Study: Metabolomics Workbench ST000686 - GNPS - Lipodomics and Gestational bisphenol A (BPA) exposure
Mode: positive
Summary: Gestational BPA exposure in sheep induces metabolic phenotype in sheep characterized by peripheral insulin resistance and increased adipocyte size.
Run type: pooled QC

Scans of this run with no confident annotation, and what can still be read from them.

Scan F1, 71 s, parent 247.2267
strong (>30%): 247.2248 [C14H31O3+ precursor] 85.1014 [C6H13+] 71.0861 [C5H11+] 107.0695 [C4H11O3+] 89.0628
medium (5-30%): 57.0758 230.1433 133.0744 57.0702 [C4H9+] 133.0630 99.1154 [C7H15+] 64.9782 55.0557 [C4H7+]
weak (<5%): 187.0219 128.9528
[M+H]+ of C14H30O3; a weak lead is 2-(2-decoxyethoxy)ethanol, CCCCCCCCCCOCCOCCO or something close to it. Likely class: Organooxygen compounds.
Structure candidates for C14H30O3 [M+H]+, most likely first: 65% 2-(2-decoxyethoxy)ethanol, CCCCCCCCCCOCCOCCO | 35% something else

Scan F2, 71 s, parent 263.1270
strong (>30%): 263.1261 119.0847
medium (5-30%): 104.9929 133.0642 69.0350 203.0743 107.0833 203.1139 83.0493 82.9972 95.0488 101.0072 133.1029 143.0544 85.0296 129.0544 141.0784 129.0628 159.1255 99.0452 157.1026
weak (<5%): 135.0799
Ion formula C15H19O4+; adduct and structure open. This scan alone may not settle the call.

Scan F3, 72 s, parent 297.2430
strong (>30%): 149.0237 279.2315 [C18H31O2+ loss of H2O] 150.0269
medium (5-30%): 265.2157 [C17H29O2+ loss of CH4O] 149.1314 [C11H17+] 163.1483 [C12H19+] 237.1845 [C15H25O2+ loss of C3H8O] 237.2247 135.1183 137.1304 233.2275 [C17H29+ loss of CH2O2 + H2O] 95.0852 [C7H11+] 121.0302 206.0860 280.1826 279.2564 279.2715 71.0856 [C5H11+] 99.0775 261.2213 [C18H29O+ loss of 2 H2O] 247.2060 [C17H27O+ loss of CH6O2] 173.1322
Ion formula C18H33O3+; adduct and structure open.

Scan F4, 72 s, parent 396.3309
strong (>30%): 207.1009 135.0802 [C9H11O+] 263.1272 379.3083 [C20H43O6+ loss of NH3] 119.0849 [C9H11+] 133.0647 [C9H9O+] 396.3305 [C20H46NO6+ precursor]
medium (5-30%): 107.0856 [C8H11+] 149.0961 [C10H13O+] 239.1484 [C10H23O6+] 199.1109 157.1005 [C12H13+] 217.1226 145.1011 [C11H13+] 133.0995 129.0542 [C6H9O3+] 101.0223 [C4H5O3+] 171.1153 [C13H15+] 133.0852 [C6H13O3+] 161.0956 [C11H13O+] 111.0441 [C6H7O2+] 173.0957
Likely formula C20H42O6 ([M+NH4]+, ion C20H46NO6+). Likely class: Organooxygen compounds.
Structure candidates for C20H42O6 [M+NH4]+, most likely first: 47% 2-[2-[2-[2-(2-decoxyethoxy)ethoxy]ethoxy]ethoxy]ethanol, CCCCCCCCCCOCCOCCOCCOCCOCCO | 53% something else

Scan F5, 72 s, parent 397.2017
strong (>30%): 397.2021 [C24H29O5+ precursor] 135.0800 [C9H11O+] 207.1017 [C12H15O3+] 263.1281 [C15H19O4+] 119.0853 [C9H11+]
medium (5-30%): 133.0645 [C9H9O+] 107.0855 [C8H11+] 199.1115 [C14H15O+] 149.0961 [C10H13O+] 101.0235 [C4H5O3+] 145.1006 [C11H13+] 157.1010 [C12H13+] 171.1164 [C13H15+] 129.0546 [C6H9O3+] 161.0963 [C11H13O+] 217.1221 [C14H17O2+]
weak (<5%): 133.1004 [C10H13+] 95.0492 [C6H7O+] 173.0961 [C12H13O+] 111.0435 [C6H7O2+]
Tentative composition C24H29O5+.
Structure candidates for C24H30O6 [M+H-H2O]+, most likely first: 10% Dimethyldibenzylidene sorbitol, Cc1ccc(C2OC3COC(c4ccc(C)c(C)c4)OC3C(C(O)CO)O2)cc1C | 3% Cc1cc(C)cc(C2OC3COC(c4cc(C)cc(C)c4)OC3C(C(O)CO)O2)c1 | 87% something else

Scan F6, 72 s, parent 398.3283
strong (>30%): 398.3276 [C23H44NO4+ precursor] 135.0796 [C9H11O+] 207.1008 [C12H15O3+] 208.1042 119.0850 [C9H11+] 264.1318 136.0828
medium (5-30%): 263.1281 133.0644 [C9H9O+] 120.0880 107.0856 [C8H11+] 134.0674 200.1142 85.0290 [C4H5O2+] 101.0230 [C4H5O3+] 129.0536 [C6H9O3+] 199.1121 [C14H15O+] 108.0881 146.1037 150.0992 145.0998 [C11H13+] 149.0956 [C10H13O+]
Tentative composition C23H44NO4+.

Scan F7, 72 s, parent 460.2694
strong (>30%): 460.2692 [C26H38NO6+ precursor] 415.2114 [C24H31O6+ loss of C2H7N] 419.1834 119.0848 [C9H11+]
medium (5-30%): 135.0797 [C9H11O+] 281.1393 [C15H21O5+] 249.1119 [C14H17O4+] 133.0634 [C9H9O+]
weak (<5%): 425.2350 [C26H33O5+ loss of H2O + NH3] 231.1013 [C14H15O3+] 309.1715 [C17H25O5+]
Tentative composition C26H38NO6+. This scan alone may not settle the call.

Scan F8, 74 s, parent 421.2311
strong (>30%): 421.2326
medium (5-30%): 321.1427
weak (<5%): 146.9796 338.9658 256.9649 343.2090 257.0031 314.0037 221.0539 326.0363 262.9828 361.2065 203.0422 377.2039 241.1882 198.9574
[M+Na]+ of C18H39O7P; probably Tri(butoxyethyl)phosphate, CCCCOCCOP(=O)(OCCOCCCC)OCCOCCCC or a near isomer.

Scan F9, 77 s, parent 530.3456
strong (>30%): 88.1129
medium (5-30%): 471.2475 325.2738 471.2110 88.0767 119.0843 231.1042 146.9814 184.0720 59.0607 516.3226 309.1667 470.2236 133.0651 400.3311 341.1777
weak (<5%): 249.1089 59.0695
By mass alone: 88.1129 C5H14N+, 88.0767 C4H10NO+, 59.0607 C2H7N2+. No formula scored well. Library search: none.

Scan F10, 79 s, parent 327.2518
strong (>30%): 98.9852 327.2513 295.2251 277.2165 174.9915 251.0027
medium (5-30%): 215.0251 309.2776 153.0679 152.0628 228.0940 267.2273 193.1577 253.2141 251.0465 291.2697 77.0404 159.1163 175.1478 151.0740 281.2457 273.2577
Tentative composition C19H35O4+. This scan alone may not settle the call.

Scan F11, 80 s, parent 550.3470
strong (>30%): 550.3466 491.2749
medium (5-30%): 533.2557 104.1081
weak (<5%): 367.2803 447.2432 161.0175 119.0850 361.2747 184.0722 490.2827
Precursor loses C3H9N to 491.2749. By mass alone: 104.1081 C5H14NO+. Often a marker: 104.1081 (choline); isomers are possible. No formula scored well. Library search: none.

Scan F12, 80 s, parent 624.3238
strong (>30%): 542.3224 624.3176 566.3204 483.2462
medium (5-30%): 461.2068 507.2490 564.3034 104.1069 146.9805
Precursor loses C2H4O2 to 564.3034. By mass alone: 104.1069 C5H14NO+. No formula scored well. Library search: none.

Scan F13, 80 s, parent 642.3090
strong (>30%): 642.3086
medium (5-30%): 582.2869 [C36H40NO6+ loss of C2H4O2] 343.1928 526.2579 [C33H36NO5+] 479.1877 [C31H27O5+] 104.1069 [C5H14NO+]
weak (<5%): 523.2131 [C33H31O6+] 566.3253 467.1827 [C30H27O5+] 463.1918 [C31H27O4+] 296.0560 [C16H10NO5+] 625.2285 584.3033 [C36H42NO6+ loss of C2H2O2] 560.2977 [C34H42NO6+ loss of C4H2O2]
[2M+NH4]+ of C19H20O4; a weak lead is Benzyl butyl phthalate, CCCCOC(=O)c1ccccc1C(=O)OCc1ccccc1 or something close to it. This ion alone may not settle the call.

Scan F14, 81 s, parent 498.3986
strong (>30%): 498.4026 [C25H56NO8+ precursor] 327.2018 [C14H31O8+]
medium (5-30%): 481.3740 [C25H53O8+ loss of NH3] 133.0857 [C6H13O3+] 457.1327 89.0601 [C4H9O2+] 177.1120 [C8H17O4+]
weak (<5%): 372.9702 287.2543 184.0749 283.1714 199.2107
Likely formula C25H52O8 ([M+NH4]+, ion C25H56NO8+). Likely class: Organooxygen compounds.
Structure candidates for C25H52O8 [M+NH4]+, most likely first: 30% CCCCCCCCCCCOCCOCCOCCOCCOCCOCCOCCO | 6% CCCCCCCCCC(C)OCCOCCOCCOCCOCCOCCOCCO (in silico) | 64% something else

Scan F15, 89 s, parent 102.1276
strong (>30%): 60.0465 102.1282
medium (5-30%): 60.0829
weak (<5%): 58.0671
Tentative composition C6H16N+.
